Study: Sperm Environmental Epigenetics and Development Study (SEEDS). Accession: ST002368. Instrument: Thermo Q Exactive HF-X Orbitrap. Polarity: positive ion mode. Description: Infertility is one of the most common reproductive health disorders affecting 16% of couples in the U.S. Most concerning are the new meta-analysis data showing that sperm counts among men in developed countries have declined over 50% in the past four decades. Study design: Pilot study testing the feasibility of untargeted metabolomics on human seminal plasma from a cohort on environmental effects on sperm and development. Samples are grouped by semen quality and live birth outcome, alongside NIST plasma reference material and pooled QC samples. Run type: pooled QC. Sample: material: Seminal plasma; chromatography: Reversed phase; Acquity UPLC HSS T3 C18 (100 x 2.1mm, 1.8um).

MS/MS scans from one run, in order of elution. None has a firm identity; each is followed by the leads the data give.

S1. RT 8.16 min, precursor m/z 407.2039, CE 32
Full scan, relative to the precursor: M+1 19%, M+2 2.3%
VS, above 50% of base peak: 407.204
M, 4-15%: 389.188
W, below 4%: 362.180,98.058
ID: Ion formula probably C20H32NaO7+. This scan alone may not settle the call.

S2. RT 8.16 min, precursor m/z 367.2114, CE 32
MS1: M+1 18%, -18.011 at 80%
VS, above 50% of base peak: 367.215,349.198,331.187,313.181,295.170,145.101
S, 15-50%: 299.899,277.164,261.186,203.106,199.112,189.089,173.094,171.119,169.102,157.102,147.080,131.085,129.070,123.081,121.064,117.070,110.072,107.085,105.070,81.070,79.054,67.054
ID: Fragments with one fitting formula: 169.102 C13H13+, 157.102 C12H13+, 145.101 C11H13+, 131.085 C10H11+, 129.070 C10H9+, 123.081 C8H11O+, 117.070 C9H9+, 105.070 C8H9+, 81.070 C6H9+, 79.054 C6H7+, 67.054 C5H7+.

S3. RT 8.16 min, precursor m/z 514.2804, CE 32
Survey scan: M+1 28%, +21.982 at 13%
VS, above 50% of base peak: 514.281 [precursor]
S, 15-50%: 398.197 [C23H28NO5+ (loss of C6H12O2)],110.071
M, 4-15%: 352.189 [C19H28O6+•],272.127,136.076 [C8H10NO+],129.102,120.081 [C8H10N+],108.081 [C7H10N+],86.096 [C5H12N+],84.081 [C5H10N+],81.070 [C6H9+],72.081 [C4H10N+]
W, below 4%: 496.270 [C29H38NO6+ (loss of H2O)],398.307,271.121,234.149 [C14H20NO2+],233.142,226.123 [C15H16NO+],204.137,164.072,132.081 [C9H10N+],118.065 [C8H8N+],107.050 [C7H7O+],102.056 [C4H8NO2+],99.080 [C6H11O+],84.045 [C4H6NO+],70.065 [C4H8N+]
ID: Ion formula probably C29H40NO7+. Confidence 0.81.

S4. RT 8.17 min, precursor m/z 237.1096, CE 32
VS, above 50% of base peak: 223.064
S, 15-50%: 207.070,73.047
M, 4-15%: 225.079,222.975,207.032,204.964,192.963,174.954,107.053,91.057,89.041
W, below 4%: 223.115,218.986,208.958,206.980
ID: Reads as siloxane background ion. Confidence 0.95. The spectrum may be mixed.

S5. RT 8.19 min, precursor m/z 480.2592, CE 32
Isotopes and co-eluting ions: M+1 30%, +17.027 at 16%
VS, above 50% of base peak: 480.259 [precursor],364.175 [C19H26NO6+ (loss of C6H12O2)]
M, 4-15%: 462.249 [C25H36NO7+ (loss of H2O)],318.170 [C18H24NO4+ (loss of C7H14O4)],237.099 [C12H15NO4+•],233.140,192.103 [C11H14NO2+],165.079 [C9H11NO2+•],99.081 [C6H11O+],81.070 [C6H9+]
W, below 4%: 346.165 [C19H24NO5+ (loss of C6H14O3)],302.793,238.107 [C12H16NO4+],234.149,220.097 [C12H14NO3+],199.113,174.092,157.102,146.097 [C10H12N+],132.082 [C9H10N+],129.069,119.073,110.071,107.073,106.065,86.096,84.081 [C5H10N+],84.044 [C4H6NO+]
ID: Ion formula probably C25H38NO8+. This scan alone may not settle the call. Confidence 0.74.

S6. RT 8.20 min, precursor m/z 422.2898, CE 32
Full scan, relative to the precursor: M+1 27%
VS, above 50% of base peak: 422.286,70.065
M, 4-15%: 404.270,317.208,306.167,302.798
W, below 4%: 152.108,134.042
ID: Fragments with one fitting formula: 70.065 C4H8N+. Ranked ion formulas (unconfirmed): C24H40NO5+ 0.25.

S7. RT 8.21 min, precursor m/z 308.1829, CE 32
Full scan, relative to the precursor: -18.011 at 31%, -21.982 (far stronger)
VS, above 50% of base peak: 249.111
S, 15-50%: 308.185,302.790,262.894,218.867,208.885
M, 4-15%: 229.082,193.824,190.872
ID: The ion is C15H27NNaO4+. This ion alone may not settle the call. Some main peaks are unassigned, so the spectrum may be mixed.

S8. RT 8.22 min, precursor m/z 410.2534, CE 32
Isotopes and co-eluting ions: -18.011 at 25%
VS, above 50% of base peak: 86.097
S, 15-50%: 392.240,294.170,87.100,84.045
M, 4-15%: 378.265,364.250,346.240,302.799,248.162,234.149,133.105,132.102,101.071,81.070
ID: Fragments with one fitting formula: 132.102 C6H14NO2+, 101.071 C4H9N2O+, 86.097 C5H12N+, 84.045 C4H6NO+, 81.070 C6H9+.

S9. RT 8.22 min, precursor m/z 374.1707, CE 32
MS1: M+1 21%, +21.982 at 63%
VS, above 50% of base peak: 116.071 [C5H10NO2+]
S, 15-50%: 231.113 [C13H15N2O2+ (loss of C6H9NO3)],120.081 [C8H10N+],70.065 [C4H8N+]
M, 4-15%: 84.044 [C4H6NO+]
W, below 4%: 186.092
ID: [M+H]+ of C19H23N3O5; a weak lead is O=C1CCC(C(=O)NC(Cc2ccccc2)C(=O)N2CCCC2C(=O)O)N1 or something close to it. Confidence 0.62.
Candidates, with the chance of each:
O=C1CCC(C(=O)NC(Cc2ccccc2)C(=O)N2CCCC2C(=O)O)N1 as [M+H]+, p=0.62
Glu-Phe-Pro, NC(CCC(=O)O)C(=O)NC(Cc1ccccc1)C(=O)N1CCCC1C(=O)O as [M+H-H2O]+, p=0.08
none of these, p=0.30

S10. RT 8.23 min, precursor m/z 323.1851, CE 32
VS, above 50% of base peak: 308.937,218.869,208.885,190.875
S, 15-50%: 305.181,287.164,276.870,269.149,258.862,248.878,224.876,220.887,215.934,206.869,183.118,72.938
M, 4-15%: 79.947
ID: Ion formula probably C18H27O5+. Some main peaks are unassigned, so the spectrum may be mixed. The spectrum may be mixed.

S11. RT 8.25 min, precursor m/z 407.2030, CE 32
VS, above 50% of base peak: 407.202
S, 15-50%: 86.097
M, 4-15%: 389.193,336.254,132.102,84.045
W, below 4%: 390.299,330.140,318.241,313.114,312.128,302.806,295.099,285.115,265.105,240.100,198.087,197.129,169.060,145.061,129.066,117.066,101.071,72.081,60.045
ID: Fragments with one fitting formula: 169.060 C7H9N2O3+, 145.061 C5H9N2O3+, 132.102 C6H14NO2+, 129.066 C5H9N2O2+, 117.066 C4H9N2O2+, 101.071 C4H9N2O+, 86.097 C5H12N+, 84.045 C4H6NO+, 72.081 C4H10N+. The spectrum may be mixed.

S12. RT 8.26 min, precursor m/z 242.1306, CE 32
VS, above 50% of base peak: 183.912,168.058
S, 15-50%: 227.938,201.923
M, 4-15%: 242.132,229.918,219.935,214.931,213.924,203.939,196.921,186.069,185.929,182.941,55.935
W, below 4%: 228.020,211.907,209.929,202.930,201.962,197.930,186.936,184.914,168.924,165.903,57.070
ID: Likely threo-Dihydrobupropion, CC(NC(C)(C)C)C(O)c1cccc(Cl)c1 (C13H20ClNO, [M+H]+). Some main peaks are unassigned, so the spectrum may be mixed. The spectrum may be mixed.

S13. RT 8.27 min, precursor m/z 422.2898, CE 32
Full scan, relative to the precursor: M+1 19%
VS, above 50% of base peak: 70.065 [C4H8N+]
S, 15-50%: 422.291 [precursor]
M, 4-15%: 335.221 [C20H31O4+ (loss of C4H9NO)],317.211 [C20H29O3+ (loss of C4H11NO2)],299.199,198.149 [C11H20NO2+],86.097 [C5H12N+]
W, below 4%: 404.248,391.117,306.173,179.095,178.020,152.954,142.051,138.094,129.102,105.857,84.081
ID: Ion formula probably C24H40NO5+. This scan alone may not settle the call. Confidence 0.85.

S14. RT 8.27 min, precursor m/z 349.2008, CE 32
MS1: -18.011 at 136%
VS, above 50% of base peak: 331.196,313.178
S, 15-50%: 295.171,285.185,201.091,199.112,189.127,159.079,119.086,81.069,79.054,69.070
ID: Likely formula C20H28O5 ([M+H]+, ion C20H29O5+).

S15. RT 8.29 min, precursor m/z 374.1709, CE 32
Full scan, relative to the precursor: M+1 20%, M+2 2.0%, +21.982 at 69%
VS, above 50% of base peak: 116.071 [C5H10NO2+]
S, 15-50%: 231.113 [C13H15N2O2+ (loss of C6H9NO3)],120.081 [C8H10N+],70.065 [C4H8N+]
M, 4-15%: 84.045 [C4H6NO+]
W, below 4%: 186.092
ID: [M+H]+ of C19H23N3O5; a weak lead is O=C1CCC(C(=O)NC(Cc2ccccc2)C(=O)N2CCCC2C(=O)O)N1 or something close to it. Confidence 0.62.
Candidates, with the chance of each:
O=C1CCC(C(=O)NC(Cc2ccccc2)C(=O)N2CCCC2C(=O)O)N1 as [M+H]+, p=0.62
Glu-Phe-Pro, NC(CCC(=O)O)C(=O)NC(Cc1ccccc1)C(=O)N1CCCC1C(=O)O as [M+H-H2O]+, p=0.08
none of these, p=0.30

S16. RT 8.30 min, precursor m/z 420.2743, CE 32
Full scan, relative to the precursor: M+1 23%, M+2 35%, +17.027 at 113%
VS, above 50% of base peak: 420.274 [precursor],70.065 [C4H8N+]
M, 4-15%: 402.262,333.206 [C20H29O4+ (loss of C4H9NO)],315.195 [C20H27O3+ (loss of C4H11NO2)],86.096 [C5H12N+],81.070 [C6H9+]
W, below 4%: 384.262,374.267,355.232,304.193,297.185,201.128,185.096,181.102,173.097,171.116,169.102,161.096,158.046,155.085,152.109,131.086,129.103,129.069,116.034 [C4H6NO3+],99.081 [C6H11O+],79.054
ID: Ion formula probably C24H38NO5+. Confidence 0.51.

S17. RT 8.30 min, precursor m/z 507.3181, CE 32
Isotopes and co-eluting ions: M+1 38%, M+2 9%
VS, above 50% of base peak: 507.319 [precursor]
M, 4-15%: 489.309,175.119 [C6H15N4O2+],158.093 [C6H12N3O2+],116.071 [C5H10NO2+],70.065 [C4H8N+]
W, below 4%: 454.264,315.193 [C15H27N2O5+ (loss of C11H16N2O)],297.184 [C20H25O2+],227.175,213.127 [C15H17O+],201.126 [C12H15N3+•],199.111,185.097 [C13H13O+],171.083,157.104,129.102 [C6H13N2O+],115.087 [C5H11N2O+],114.104,112.087 [C5H10N3+],110.072 [C5H8N3+],105.070 [C8H9+],86.096 [C5H12N+],84.081 [C5H10N+],84.044 [C4H6NO+],74.060 [C3H8NO+],72.081 [C4H10N+],60.056
ID: Likely formula C26H42N4O6 ([M+H]+, ion C26H43N4O6+). Confidence 0.81.

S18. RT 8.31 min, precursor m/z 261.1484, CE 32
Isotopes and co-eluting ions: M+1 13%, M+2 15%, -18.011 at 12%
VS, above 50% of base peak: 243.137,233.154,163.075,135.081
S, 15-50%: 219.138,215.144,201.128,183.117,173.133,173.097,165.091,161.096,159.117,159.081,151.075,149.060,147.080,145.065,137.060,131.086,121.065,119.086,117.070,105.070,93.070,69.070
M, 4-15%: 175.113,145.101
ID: Losses from the precursor: H2O to 243.137, CO to 233.154, CH2O2 to 215.144, C2H4O2 to 201.128. Fragments with one fitting formula: 173.133 C13H17+, 165.091 C10H13O2+, 159.117 C12H15+, 145.101 C11H13+, 137.060 C8H9O2+, 135.081 C9H11O+, 131.086 C10H11+, 121.065 C8H9O+, 119.086 C9H11+, 117.070 C9H9+, 105.070 C8H9+, 93.070 C7H9+, 69.070 C5H9+.

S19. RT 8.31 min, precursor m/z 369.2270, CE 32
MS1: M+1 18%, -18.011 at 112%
VS, above 50% of base peak: 333.207 [C20H29O4+ (loss of 2 H2O)],315.193,161.134,147.117 [C11H15+],135.117 [C10H15+],133.100,116.070,109.102 [C8H13+],105.070 [C8H9+],95.086 [C7H11+]
S, 15-50%: 107.086 [C8H11+]
ID: Ion formula probably C20H33O6+. Confidence 0.58.
